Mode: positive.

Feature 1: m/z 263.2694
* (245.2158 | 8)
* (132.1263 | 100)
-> Ion formula probably C14H35N2O2+. This scan alone may not settle the call. Confidence 0.73. Retention time: 25.4 min.

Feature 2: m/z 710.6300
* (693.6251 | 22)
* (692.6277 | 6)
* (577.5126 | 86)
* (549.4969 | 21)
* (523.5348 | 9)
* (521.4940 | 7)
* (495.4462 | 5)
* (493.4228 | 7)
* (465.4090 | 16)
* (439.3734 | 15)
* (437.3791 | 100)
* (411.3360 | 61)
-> Composition C43H84NO6+; not identified further. This scan alone may not settle the call. Some main peaks are unassigned, so the spectrum may be mixed. Retention time: 25.4 min.

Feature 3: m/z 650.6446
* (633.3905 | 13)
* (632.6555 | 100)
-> Ion formula probably C42H84NO3+. Some main peaks are unassigned, so the spectrum may be mixed. Retention time: 25.5 min.

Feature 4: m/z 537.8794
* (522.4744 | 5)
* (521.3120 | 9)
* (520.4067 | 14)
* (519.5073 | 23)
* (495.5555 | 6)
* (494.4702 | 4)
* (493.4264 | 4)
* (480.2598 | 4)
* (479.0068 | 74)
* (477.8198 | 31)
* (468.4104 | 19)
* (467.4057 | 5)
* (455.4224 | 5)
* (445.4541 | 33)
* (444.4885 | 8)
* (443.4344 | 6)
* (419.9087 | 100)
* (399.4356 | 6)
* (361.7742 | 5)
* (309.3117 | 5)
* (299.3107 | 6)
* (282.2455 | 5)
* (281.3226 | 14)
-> Reads as inorganic or metal-containing ion. This scan alone may not settle the call. Confidence 0.78. Retention time: 25.5 min.

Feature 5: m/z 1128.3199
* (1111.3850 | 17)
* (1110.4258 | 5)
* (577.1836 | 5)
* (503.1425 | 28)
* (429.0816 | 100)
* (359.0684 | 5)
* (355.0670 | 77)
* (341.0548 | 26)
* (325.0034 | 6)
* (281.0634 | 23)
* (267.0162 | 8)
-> Reads as siloxane background ion. This scan alone may not settle the call. Confidence 0.91. Retention time: 25.5 min.

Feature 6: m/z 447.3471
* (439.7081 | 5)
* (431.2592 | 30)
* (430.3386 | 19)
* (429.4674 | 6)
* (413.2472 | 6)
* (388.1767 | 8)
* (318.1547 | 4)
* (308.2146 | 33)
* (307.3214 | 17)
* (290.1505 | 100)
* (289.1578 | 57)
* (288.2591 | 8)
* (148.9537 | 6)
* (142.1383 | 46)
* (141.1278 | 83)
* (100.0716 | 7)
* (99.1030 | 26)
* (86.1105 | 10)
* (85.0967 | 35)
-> Ion formula probably C28H47O4+. Retention time: 25.7 min.

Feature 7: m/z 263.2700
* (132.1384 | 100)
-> Ion formula probably C14H35N2O2+. Confidence 0.74. Retention time: 25.8 min.
Peak assignments: 132.1384: C7H18NO+ loss of C7H17NO

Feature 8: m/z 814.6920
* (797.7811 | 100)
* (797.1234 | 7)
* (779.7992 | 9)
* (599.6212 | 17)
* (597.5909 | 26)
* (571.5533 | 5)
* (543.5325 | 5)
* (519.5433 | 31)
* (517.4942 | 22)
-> Composition C51H92NO6+; not identified further. This scan alone may not settle the call. Some main peaks are unassigned, so the spectrum may be mixed. Retention time: 25.8 min.

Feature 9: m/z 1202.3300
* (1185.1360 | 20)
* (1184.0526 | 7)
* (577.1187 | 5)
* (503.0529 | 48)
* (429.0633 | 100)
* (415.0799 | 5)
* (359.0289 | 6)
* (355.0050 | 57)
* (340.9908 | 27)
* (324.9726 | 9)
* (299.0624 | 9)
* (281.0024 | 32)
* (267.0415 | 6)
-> Reads as siloxane background ion. This scan alone may not settle the call. Confidence 0.93. Retention time: 25.9 min.

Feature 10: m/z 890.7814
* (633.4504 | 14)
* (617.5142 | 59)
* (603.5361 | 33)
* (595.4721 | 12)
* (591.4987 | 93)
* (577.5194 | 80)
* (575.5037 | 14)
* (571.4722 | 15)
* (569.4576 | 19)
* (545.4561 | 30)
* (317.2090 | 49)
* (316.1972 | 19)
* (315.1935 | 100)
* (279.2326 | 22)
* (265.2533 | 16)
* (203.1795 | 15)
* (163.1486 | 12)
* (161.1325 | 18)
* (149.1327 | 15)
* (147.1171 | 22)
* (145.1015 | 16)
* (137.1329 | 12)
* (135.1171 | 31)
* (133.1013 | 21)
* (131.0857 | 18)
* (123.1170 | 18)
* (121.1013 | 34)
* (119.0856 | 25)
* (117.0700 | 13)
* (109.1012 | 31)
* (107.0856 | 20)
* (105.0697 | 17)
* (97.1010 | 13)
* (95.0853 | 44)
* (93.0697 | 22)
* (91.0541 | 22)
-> Composition C55H104NO7+; not identified further. Likely class: Glycerolipids. Confidence 0.92. Retention time: 25.9 min.
Peak assignments: 617.5142: C39H69O5+; 603.5361: C39H71O4+; 591.4987: C37H67O5+; 577.5194: C37H69O4+; 575.5037: C37H67O4+; 545.4561: C35H61O4+; 279.2326: C18H31O2+; 265.2533: C18H33O+; 203.1795: C15H23+; 163.1486: C12H19+; 161.1325: C12H17+; 149.1327: C11H17+; 147.1171: C11H15+; 145.1015: C11H13+; 137.1329: C10H17+; 135.1171: C10H15+; 133.1013: C10H13+; 131.0857: C10H11+; 123.1170: C9H15+; 121.1013: C9H13+; 119.0856: C9H11+; 117.0700: C9H9+; 109.1012: C8H13+; 107.0856: C8H11+; 105.0697: C8H9+; 97.1010: C7H13+; 95.0853: C7H11+; 93.0697: C7H9+; 91.0541: C7H7+

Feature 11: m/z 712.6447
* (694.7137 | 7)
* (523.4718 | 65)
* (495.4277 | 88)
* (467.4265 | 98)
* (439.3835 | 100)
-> Composition C43H86NO6+; not identified further. Retention time: 26.0 min.

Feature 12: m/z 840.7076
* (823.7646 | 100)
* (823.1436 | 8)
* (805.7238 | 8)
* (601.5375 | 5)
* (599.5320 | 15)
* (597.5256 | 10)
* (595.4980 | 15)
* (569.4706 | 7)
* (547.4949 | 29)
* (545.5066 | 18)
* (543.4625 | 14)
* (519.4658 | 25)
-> Ion formula probably C53H94NO6+. Retention time: 26.0 min.

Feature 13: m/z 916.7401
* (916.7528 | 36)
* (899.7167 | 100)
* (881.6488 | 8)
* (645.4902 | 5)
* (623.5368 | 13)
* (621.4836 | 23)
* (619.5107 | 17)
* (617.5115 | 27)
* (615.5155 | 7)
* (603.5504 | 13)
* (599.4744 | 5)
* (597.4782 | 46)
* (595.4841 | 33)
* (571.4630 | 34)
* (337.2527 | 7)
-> Composition C59H98NO6+; not identified further. Retention time: 26.0 min.

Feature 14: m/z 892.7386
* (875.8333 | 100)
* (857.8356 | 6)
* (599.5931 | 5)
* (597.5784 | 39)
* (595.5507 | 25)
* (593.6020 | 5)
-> Ion formula probably C57H98NO6+. Some main peaks are unassigned, so the spectrum may be mixed. Retention time: 26.0 min.

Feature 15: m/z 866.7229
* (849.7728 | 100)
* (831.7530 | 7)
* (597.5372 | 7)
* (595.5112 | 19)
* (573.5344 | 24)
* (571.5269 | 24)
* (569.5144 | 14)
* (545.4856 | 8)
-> Composition C55H96NO6+; not identified further. This scan alone may not settle the call. Some main peaks are unassigned, so the spectrum may be mixed. Retention time: 26.1 min.

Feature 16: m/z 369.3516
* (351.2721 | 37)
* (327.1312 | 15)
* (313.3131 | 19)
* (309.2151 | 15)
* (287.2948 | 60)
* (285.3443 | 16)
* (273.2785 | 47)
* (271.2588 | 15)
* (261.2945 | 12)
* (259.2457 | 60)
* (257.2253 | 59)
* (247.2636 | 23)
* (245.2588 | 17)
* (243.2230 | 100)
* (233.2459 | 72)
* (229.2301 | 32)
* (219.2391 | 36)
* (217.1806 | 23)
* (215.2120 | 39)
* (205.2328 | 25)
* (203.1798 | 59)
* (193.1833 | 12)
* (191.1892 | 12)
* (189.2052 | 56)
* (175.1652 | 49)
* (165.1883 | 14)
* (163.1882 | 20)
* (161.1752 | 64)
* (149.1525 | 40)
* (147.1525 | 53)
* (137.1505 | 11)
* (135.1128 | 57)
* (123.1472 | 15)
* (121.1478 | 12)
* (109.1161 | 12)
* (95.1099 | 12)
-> Composition C27H45+; not identified further. This scan alone may not settle the call. Some main peaks are unassigned, so the spectrum may be mixed. Retention time: 26.1 min.

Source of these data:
MS platform: LTQ Velos ETD
Study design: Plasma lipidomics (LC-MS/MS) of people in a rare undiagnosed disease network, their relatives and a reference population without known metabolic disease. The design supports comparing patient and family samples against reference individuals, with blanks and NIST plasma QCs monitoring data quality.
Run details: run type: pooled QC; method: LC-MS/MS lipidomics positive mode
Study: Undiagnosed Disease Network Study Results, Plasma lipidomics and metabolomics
